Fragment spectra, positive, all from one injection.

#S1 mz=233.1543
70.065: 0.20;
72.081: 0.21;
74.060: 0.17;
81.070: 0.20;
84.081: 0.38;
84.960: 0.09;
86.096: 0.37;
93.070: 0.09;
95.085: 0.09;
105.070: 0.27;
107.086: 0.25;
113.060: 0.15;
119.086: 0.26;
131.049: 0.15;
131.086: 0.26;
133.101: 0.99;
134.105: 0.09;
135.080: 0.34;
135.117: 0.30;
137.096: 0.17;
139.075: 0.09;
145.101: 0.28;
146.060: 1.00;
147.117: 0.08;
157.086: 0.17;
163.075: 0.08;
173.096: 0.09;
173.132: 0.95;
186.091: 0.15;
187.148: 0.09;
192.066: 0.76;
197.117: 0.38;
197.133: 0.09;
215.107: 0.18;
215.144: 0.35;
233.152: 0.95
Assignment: Mass differences fit H2O to 215.144, C2H4O2 to 173.132. By mass alone: 173.132 C13H17+, 147.117 C11H15+, 145.101 C11H13+, 135.117 C10H15+, 131.086 C10H11+, 119.086 C9H11+, 107.086 C8H11+, 105.070 C8H9+, 95.085 C7H11+, 93.070 C7H9+, 86.096 C5H12N+, 84.081 C5H10N+, 81.070 C6H9+, 72.081 C4H10N+, 70.065 C4H8N+. Commonly read as 86.096 (leucine or isoleucine immonium), 84.081 (lysine or pipecolate immonium), 70.065 (proline immonium), though other structures fit. No confident formula. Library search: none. Elutes at 2.0 min.

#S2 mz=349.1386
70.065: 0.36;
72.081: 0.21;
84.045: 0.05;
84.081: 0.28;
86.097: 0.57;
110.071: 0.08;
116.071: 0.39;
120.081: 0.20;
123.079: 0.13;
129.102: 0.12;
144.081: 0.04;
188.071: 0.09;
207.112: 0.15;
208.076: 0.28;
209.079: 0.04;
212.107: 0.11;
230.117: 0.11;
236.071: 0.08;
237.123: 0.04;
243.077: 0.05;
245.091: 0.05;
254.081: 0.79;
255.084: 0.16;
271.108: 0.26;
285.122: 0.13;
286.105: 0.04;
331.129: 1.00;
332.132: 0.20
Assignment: Mass differences fit H2O to 331.129, CH2O2 + H2O to 285.122. Ranked ion formulas (unconfirmed): C17H21N2O6+ 0.88. The first would be C17H20N2O6 as [M+H]+. Assuming C17H21N2O6+: fragment formulas: 331.129 C17H19N2O5+, 285.122 C16H17N2O3+, 271.108 C15H15N2O3+, 254.081 C15H12NO3+, 245.091 C13H13N2O3+, 243.077 C13H11N2O3+, 237.123 C12H17N2O3+, 236.071 C15H10NO2+, 230.117 C14H16NO2+, 212.107 C14H14NO+, 208.076 C14H10NO+, 207.112 C11H15N2O2+, 188.071 C11H10NO2+, 144.081 C10H10N+, 129.102 C6H13N2O+, 120.081 C8H10N+, 116.071 C5H10NO2+, 86.097 C5H12N+, 84.081 C5H10N+, 84.045 C4H6NO+, 72.081 C4H10N+, 70.065 C4H8N+. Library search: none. Elutes at 2.0 min.

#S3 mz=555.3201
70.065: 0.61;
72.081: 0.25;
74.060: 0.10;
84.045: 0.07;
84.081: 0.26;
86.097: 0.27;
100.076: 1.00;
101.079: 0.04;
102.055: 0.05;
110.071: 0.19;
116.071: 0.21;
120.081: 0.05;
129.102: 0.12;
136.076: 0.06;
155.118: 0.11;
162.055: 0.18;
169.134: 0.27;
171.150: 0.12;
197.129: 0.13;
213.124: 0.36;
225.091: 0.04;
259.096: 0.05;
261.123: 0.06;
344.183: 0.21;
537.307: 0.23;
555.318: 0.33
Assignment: Likely formula C30H42N4O6 ([M+H]+, ion C30H43N4O6+). A better scan would help confirm this. Estimated probability 0.85. Elutes at 2.0 min.
Annotated peaks: 70.065: C4H8N+; 72.081: C4H10N+; 74.060: C3H8NO+; 84.045: C4H6NO+; 84.081: C5H10N+; 86.097: C5H12N+; 100.076: C5H10NO+; 102.055: C4H8NO2+; 110.071: C5H8N3+; 116.071: C5H10NO2+; 120.081: C8H10N+; 129.102: C6H13N2O+; 136.076: C8H10NO+; 155.118: C8H15N2O+; 162.055: C9H8NO2+; 169.134: C9H17N2O+; 171.150: C9H19N2O+; 197.129: C10H17N2O2+; 213.124: C10H17N2O3+; 225.091: C15H13O2+; 259.096: C15H15O4+; 261.123: C14H17N2O3+; 344.183: C15H26N3O6+; 537.307: C30H41N4O5+ (loss of H2O); 555.318: precursor

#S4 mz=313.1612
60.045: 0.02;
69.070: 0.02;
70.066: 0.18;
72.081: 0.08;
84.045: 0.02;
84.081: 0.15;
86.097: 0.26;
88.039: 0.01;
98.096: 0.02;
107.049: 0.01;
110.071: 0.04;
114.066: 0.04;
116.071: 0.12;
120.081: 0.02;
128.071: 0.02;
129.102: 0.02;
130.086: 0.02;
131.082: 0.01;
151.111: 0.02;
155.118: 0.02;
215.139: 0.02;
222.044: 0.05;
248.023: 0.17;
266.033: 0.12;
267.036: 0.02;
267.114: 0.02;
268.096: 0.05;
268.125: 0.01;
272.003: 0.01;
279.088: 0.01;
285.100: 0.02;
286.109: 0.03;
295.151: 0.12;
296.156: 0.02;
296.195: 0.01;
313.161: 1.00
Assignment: Mass differences fit H2O to 295.151. By mass alone: 130.086 C6H12NO2+, 129.102 C6H13N2O+, 116.071 C5H10NO2+, 110.071 C5H8N3+, 98.096 C6H12N+, 86.097 C5H12N+, 84.081 C5H10N+, 84.045 C4H6NO+, 72.081 C4H10N+, 70.066 C4H8N+, 69.070 C5H9+, 60.045 C2H6NO+. Commonly read as 110.071 (histidine immonium), 86.097 (leucine or isoleucine immonium), 84.081 (lysine or pipecolate immonium), though other structures fit. No confident formula. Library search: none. Elutes at 2.0 min.

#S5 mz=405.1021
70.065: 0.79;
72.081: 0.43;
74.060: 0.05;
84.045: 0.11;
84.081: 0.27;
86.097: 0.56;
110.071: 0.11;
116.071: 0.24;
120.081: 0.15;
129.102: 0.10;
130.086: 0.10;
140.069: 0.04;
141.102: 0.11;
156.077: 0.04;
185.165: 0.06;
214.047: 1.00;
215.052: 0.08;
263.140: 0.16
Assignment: By mass alone: 130.086 C6H12NO2+, 120.081 C8H10N+, 116.071 C5H10NO2+, 86.097 C5H12N+, 84.081 C5H10N+, 84.045 C4H6NO+, 72.081 C4H10N+, 70.065 C4H8N+. Commonly read as 120.081 (phenylalanine immonium), 86.097 (leucine or isoleucine immonium), 84.081 (lysine or pipecolate immonium), though other structures fit. Ranked ion formulas (unconfirmed): C21H17N4O3S+ 0.10. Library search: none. Elutes at 2.0 min.

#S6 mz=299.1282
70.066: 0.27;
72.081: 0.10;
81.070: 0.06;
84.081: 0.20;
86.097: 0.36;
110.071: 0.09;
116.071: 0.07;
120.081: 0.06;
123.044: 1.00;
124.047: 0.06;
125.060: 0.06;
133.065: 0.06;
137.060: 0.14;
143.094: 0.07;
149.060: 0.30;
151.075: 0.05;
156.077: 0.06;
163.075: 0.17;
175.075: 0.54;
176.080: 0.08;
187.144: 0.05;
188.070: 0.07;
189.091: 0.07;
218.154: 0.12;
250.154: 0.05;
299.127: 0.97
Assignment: By mass alone: 120.081 C8H10N+, 116.071 C5H10NO2+, 86.097 C5H12N+, 84.081 C5H10N+, 81.070 C6H9+, 72.081 C4H10N+, 70.066 C4H8N+. Commonly read as 86.097 (leucine or isoleucine immonium), 84.081 (lysine or pipecolate immonium), 70.066 (proline immonium), though other structures fit. No confident formula. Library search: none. Elutes at 2.0 min.

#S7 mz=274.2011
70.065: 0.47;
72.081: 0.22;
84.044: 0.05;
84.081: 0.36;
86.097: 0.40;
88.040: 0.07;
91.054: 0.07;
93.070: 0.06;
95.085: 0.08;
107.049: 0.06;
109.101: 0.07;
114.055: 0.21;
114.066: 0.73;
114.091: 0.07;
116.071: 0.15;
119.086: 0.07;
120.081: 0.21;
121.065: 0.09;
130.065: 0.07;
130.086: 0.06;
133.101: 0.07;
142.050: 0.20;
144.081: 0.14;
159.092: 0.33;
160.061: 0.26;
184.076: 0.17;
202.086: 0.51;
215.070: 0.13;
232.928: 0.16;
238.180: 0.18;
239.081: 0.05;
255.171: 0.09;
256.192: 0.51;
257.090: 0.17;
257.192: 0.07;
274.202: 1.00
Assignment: Likely formula C14H27NO4 ([M+H]+, ion C14H28NO4+). Estimated probability 0.73. Elutes at 2.1 min.
Annotated peaks: 70.065: C4H8N+; 72.081: C4H10N+; 84.044: C4H6NO+ (loss of C10H22O3); 84.081: C5H10N+ (loss of C9H18O4); 86.097: C5H12N+ (loss of C9H16O4); 88.040: C3H6NO2+ (loss of C11H22O2); 91.054: C7H7+ (loss of C7H21NO4); 93.070: C7H9+ (loss of C7H19NO4); 95.085: C7H11+ (loss of C7H17NO4); 107.049: C7H7O+ (loss of C7H21NO3); 109.101: C8H13+ (loss of C6H15NO4); 114.055: C5H8NO2+ (loss of C9H20O2); 114.091: C6H12NO+ (loss of C8H16O3); 119.086: C9H11+ (loss of C5H17NO4); 120.081: C8H10N+ (loss of C6H18O4); 121.065: C8H9O+ (loss of C6H19NO3); 130.065: C9H8N+ (loss of C5H20O4); 130.086: C6H12NO2+ (loss of C8H16O2); 142.050: C6H8NO3+ (loss of C8H20O); 144.081: C10H10N+ (loss of C4H18O4); 160.061: C6H10NO4+ (loss of C8H18); 238.180: C14H24NO2+ (loss of 2 H2O); 256.192: C14H26NO3+ (loss of H2O); 274.202: precursor

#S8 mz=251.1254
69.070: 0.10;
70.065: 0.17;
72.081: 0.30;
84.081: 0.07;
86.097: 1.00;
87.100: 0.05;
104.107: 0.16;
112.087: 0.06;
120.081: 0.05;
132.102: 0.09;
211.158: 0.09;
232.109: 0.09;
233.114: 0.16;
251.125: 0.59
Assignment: Mass differences fit H2O to 233.114. By mass alone: 132.102 C6H14NO2+, 120.081 C8H10N+, 104.107 C5H14NO+, 86.097 C5H12N+, 84.081 C5H10N+, 72.081 C4H10N+, 70.065 C4H8N+, 69.070 C5H9+. Commonly read as 104.107 (choline), 86.097 (leucine or isoleucine immonium), 70.065 (proline immonium), though other structures fit. No confident formula. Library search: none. Elutes at 2.1 min.

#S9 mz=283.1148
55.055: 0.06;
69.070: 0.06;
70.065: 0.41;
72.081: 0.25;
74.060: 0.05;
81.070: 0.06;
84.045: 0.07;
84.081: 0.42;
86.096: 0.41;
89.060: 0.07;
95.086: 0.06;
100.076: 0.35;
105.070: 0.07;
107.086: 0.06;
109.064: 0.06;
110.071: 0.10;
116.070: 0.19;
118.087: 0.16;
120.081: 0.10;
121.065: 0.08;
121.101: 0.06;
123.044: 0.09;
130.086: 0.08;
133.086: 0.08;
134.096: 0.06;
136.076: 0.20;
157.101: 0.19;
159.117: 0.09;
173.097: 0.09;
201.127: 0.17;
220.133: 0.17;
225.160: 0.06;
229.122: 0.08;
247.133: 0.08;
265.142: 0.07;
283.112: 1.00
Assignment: By mass alone: 159.117 C12H15+, 157.101 C12H13+, 134.096 C9H12N+, 120.081 C8H10N+, 118.087 C5H12NO2+, 116.070 C5H10NO2+, 107.086 C8H11+, 105.070 C8H9+, 95.086 C7H11+, 89.060 C4H9O2+, 86.096 C5H12N+, 84.081 C5H10N+, 84.045 C4H6NO+, 81.070 C6H9+, 74.060 C3H8NO+, 72.081 C4H10N+, 70.065 C4H8N+, 69.070 C5H9+, 55.055 C4H7+. Commonly read as 120.081 (phenylalanine immonium), 89.060 (polyethylene glycol unit), 86.096 (leucine or isoleucine immonium), though other structures fit. No confident formula. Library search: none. Elutes at 2.1 min.

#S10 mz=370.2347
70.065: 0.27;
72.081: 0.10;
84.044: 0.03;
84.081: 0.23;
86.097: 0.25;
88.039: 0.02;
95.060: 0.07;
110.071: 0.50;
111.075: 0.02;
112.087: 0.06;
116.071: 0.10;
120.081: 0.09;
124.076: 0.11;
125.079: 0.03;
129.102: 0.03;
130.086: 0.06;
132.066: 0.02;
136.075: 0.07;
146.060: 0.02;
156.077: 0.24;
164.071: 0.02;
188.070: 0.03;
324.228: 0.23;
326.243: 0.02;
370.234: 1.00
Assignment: Best ion formula, uncertain: C18H32N3O5+. A better scan would help confirm this. Estimated probability 0.77. Elutes at 2.1 min.
Annotated peaks: 70.065: C4H8N+; 72.081: C4H10N+; 84.044: C4H6NO+; 84.081: C5H10N+; 86.097: C5H12N+; 88.039: C3H6NO2+; 95.060: C5H7N2+; 110.071: C5H8N3+; 112.087: C5H10N3+; 116.071: C5H10NO2+; 120.081: C8H10N+; 124.076: C7H10NO+; 129.102: C6H13N2O+; 130.086: C6H12NO2+; 132.066: C5H10NO3+; 136.075: C8H10NO+; 146.060: C9H8NO+; 156.077: C6H10N3O2+; 164.071: C9H10NO2+; 188.070: C11H10NO2+ (loss of C7H22N2O3); 324.228: C17H30N3O3+ (loss of CH2O2); 326.243: C17H32N3O3+ (loss of CO2); 370.234: precursor

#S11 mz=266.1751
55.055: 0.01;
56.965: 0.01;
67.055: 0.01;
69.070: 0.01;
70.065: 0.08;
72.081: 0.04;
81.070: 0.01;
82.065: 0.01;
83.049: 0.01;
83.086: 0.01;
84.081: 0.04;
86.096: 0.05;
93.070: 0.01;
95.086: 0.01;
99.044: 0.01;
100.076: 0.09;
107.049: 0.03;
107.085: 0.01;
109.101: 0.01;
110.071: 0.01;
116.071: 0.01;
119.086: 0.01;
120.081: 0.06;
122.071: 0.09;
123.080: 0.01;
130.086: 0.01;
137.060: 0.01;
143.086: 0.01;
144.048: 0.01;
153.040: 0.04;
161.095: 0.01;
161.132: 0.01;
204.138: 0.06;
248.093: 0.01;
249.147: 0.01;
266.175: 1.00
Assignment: Ion formula C15H24NO3+; adduct and structure open. Estimated probability 0.94. Elutes at 2.1 min.
Annotated peaks: 55.055: C4H7+; 67.055: C5H7+ (loss of C10H17NO3); 69.070: C5H9+ (loss of C10H15NO3); 81.070: C6H9+ (loss of C9H15NO3); 83.049: C5H7O+ (loss of C10H17NO2); 83.086: C6H11+ (loss of C9H13NO3); 93.070: C7H9+ (loss of C8H15NO3); 95.086: C7H11+ (loss of C8H13NO3); 99.044: C5H7O2+ (loss of C10H17NO); 107.049: C7H7O+ (loss of C8H17NO2); 107.085: C8H11+ (loss of C7H13NO3); 109.101: C8H13+ (loss of C7H11NO3); 119.086: C9H11+ (loss of C6H13NO3); 123.080: C8H11O+ (loss of C7H13NO2); 137.060: C8H9O2+ (loss of C7H15NO); 143.086: C11H11+ (loss of C4H13NO3); 161.095: C11H13O+ (loss of C4H11NO2); 161.132: C12H17+ (loss of C3H7NO3); 204.138: C13H18NO+ (loss of C2H6O2); 266.175: precursor

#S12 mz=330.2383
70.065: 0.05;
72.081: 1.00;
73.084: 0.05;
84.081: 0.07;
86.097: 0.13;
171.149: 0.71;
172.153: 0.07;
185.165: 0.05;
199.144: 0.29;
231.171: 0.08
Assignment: Likely formula C16H31N3O4 ([M+H]+, ion C16H32N3O4+). Estimated probability 0.98. Elutes at 2.1 min.
Annotated peaks: 70.065: C4H8N+; 72.081: C4H10N+; 84.081: C5H10N+; 86.097: C5H12N+; 171.149: C9H19N2O+ (loss of C7H13NO3); 185.165: C10H21N2O+ (loss of C6H11NO3); 199.144: C10H19N2O2+ (loss of C6H13NO2); 231.171: C11H23N2O3+ (loss of C5H9NO)
Chance of each structure for C16H31N3O4 [M+H]+: 29% Val-Val-Leu, CC(C)CC(NC(=O)C(NC(=O)C(N)C(C)C)C(C)C)C(=O)O; 18% Val-Val-Ile, CCC(C)C(NC(=O)C(NC(=O)C(N)C(C)C)C(C)C)C(=O)O; 53% not listed

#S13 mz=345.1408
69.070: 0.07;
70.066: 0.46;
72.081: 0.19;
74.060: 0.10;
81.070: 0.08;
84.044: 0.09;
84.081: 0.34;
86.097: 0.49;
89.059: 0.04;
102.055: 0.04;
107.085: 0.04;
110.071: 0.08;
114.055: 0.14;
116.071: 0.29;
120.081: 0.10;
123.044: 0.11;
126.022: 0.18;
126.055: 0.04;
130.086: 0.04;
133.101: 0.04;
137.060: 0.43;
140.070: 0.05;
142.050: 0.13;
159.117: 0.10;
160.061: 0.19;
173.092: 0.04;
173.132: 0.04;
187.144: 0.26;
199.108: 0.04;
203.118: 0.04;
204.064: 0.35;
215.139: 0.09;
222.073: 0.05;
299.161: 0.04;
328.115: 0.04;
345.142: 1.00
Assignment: Best ion formula, uncertain: C16H22N2NaO5+. This ion alone may not settle the call. Estimated probability 0.64. Elutes at 2.1 min.
Annotated peaks: 69.070: C5H9+; 70.066: C4H8N+; 72.081: C4H10N+; 74.060: C3H8NO+; 81.070: C6H9+; 84.044: C4H6NO+; 84.081: C5H10N+; 86.097: C5H12N+; 89.059: C4H9O2+; 102.055: C4H8NO2+; 107.085: C8H11+; 114.055: C5H8NO2+; 116.071: C5H10NO2+; 120.081: C8H10N+; 123.044: C7H7O2+; 126.055: C6H8NO2+; 130.086: C6H12NO2+; 137.060: C8H9O2+; 140.070: C7H10NO2+; 142.050: C6H8NO3+; 159.117: C12H15+ (loss of C4H7N2NaO5); 160.061: C6H10NO4+ (loss of C10H12NNaO); 173.092: C7H13N2O3+ (loss of C9H9NaO2); 173.132: C13H17+ (loss of C3H5N2NaO5); 187.144: C9H19N2O2+ (loss of C7H3NaO3); 203.118: C12H15N2O+ (loss of C4H7NaO4); 204.064: C9H11NNaO3+ (loss of C7H11NO2); 215.139: C10H19N2O3+ (loss of C6H3NaO2); 222.073: C9H13NNaO4+ (loss of C7H9NO); 328.115: C16H19NNaO5+ (loss of NH3); 345.142: precursor

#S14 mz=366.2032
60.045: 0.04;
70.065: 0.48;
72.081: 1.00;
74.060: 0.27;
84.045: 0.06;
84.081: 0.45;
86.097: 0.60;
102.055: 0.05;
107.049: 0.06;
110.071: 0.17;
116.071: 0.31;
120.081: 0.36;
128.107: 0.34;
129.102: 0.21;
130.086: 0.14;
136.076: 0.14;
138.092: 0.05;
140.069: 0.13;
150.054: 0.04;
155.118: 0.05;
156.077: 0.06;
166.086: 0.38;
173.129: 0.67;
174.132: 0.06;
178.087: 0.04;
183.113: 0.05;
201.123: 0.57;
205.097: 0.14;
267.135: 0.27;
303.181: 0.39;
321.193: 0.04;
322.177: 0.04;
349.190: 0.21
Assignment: Tentatively Ser-Ile-Phe, CCC(C)C(NC(=O)C(N)CO)C(=O)NC(Cc1ccccc1)C(=O)O or a related isomer (C18H27N3O5, [M+H]+). Estimated probability 0.51. Elutes at 2.1 min.
Annotated peaks: 60.045: C2H6NO+; 70.065: C4H8N+; 72.081: C4H10N+; 74.060: C3H8NO+; 84.045: C4H6NO+; 84.081: C5H10N+; 86.097: C5H12N+; 102.055: C4H8NO2+; 107.049: C7H7O+; 110.071: C5H8N3+; 116.071: C5H10NO2+; 120.081: C8H10N+; 128.107: C7H14NO+; 129.102: C6H13N2O+; 130.086: C6H12NO2+; 136.076: C8H10NO+; 138.092: C8H12NO+; 155.118: C8H15N2O+; 156.077: C6H10N3O2+; 166.086: C9H12NO2+; 173.129: C8H17N2O2+ (loss of C10H11NO3); 178.087: C10H12NO2+ (loss of C8H16N2O3); 183.113: C9H15N2O2+ (loss of C9H13NO3); 201.123: C9H17N2O3+ (loss of C9H11NO2); 205.097: C11H13N2O2+ (loss of C7H15NO3); 267.135: C13H19N2O4+ (loss of C5H9NO)

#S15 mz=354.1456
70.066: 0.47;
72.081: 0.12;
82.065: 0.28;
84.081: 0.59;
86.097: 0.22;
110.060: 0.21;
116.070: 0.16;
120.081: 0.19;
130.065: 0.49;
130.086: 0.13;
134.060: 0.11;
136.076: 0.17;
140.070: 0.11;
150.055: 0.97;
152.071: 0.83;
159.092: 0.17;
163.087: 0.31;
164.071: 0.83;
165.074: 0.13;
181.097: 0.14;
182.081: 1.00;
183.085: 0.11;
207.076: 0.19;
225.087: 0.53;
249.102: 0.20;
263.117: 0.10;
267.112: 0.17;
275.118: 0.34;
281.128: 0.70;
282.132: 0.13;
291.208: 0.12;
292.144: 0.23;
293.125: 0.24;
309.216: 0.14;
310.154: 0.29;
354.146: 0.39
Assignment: [M+H]+ of C19H19N3O4; best candidate, uncertain: Cc1ncc(CO)c(C2NC(C(=O)O)Cc3c2[nH]c2ccccc32)c1O. Estimated probability 0.53. Elutes at 2.1 min.
Annotated peaks: 70.066: C4H8N+; 72.081: C4H10N+; 82.065: C5H8N+; 84.081: C5H10N+; 86.097: C5H12N+; 110.060: C6H8NO+; 116.070: C5H10NO2+; 120.081: C8H10N+; 130.065: C9H8N+; 130.086: C6H12NO2+; 134.060: C8H8NO+; 136.076: C8H10NO+; 140.070: C7H10NO2+; 150.055: C8H8NO2+; 152.071: C8H10NO2+; 159.092: C10H11N2+ (loss of C9H9NO4); 163.087: C9H11N2O+ (loss of C10H9NO3); 164.071: C9H10NO2+ (loss of C10H10N2O2); 181.097: C9H13N2O2+ (loss of C10H7NO2); 182.081: C9H12NO3+ (loss of C10H8N2O); 207.076: C10H11N2O3+ (loss of C9H9NO); 225.087: C10H13N2O4+ (loss of C9H7N); 249.102: C16H13N2O+ (loss of C3H7NO3); 263.117: C17H15N2O+ (loss of C2H5NO3); 267.112: C16H15N2O2+ (loss of C3H5NO2); 275.118: C18H15N2O+ (loss of CH5NO3); 281.128: C17H17N2O2+ (loss of C2H3NO2); 292.144: C18H18N3O+ (loss of CH2O3); 310.154: C18H20N3O2+ (loss of CO2); 354.146: precursor
Chance of each structure for C19H19N3O4 [M+H]+: 53% Cc1ncc(CO)c(C2NC(C(=O)O)Cc3c2[nH]c2ccccc32)c1O; 47% not listed

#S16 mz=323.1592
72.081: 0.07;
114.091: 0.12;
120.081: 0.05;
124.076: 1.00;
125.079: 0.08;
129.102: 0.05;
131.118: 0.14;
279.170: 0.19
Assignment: Best ion formula, uncertain: C16H23N2O5+. Estimated probability 0.70. Elutes at 2.1 min.
Annotated peaks: 72.081: C4H10N+; 114.091: C6H12NO+; 120.081: C8H10N+; 124.076: C7H10NO+ (loss of C9H13NO4); 129.102: C6H13N2O+ (loss of C10H10O4); 131.118: C6H15N2O+ (loss of C10H8O4); 279.170: C15H23N2O3+ (loss of CO2)

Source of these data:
Species: Mus musculus
MS platform: Q Exactive
Preparation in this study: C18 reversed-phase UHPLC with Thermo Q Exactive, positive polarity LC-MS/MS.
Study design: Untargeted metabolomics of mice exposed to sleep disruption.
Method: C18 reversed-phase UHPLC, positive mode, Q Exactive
Treatment: sleep disruption (group not specified)
Strain: C57BL/6N
Project: ONR MouseStudy
Accession: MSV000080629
